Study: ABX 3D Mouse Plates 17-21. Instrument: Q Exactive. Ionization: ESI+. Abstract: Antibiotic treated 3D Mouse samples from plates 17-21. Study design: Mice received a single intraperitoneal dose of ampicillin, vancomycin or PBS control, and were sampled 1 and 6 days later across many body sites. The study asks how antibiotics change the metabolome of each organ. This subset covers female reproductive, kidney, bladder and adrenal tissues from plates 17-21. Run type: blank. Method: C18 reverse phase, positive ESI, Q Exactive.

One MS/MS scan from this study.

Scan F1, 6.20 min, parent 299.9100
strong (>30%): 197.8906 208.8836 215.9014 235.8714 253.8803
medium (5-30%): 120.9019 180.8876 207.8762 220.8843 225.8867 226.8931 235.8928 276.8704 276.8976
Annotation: Likely inorganic or metal-containing ion. (p = 0.80)
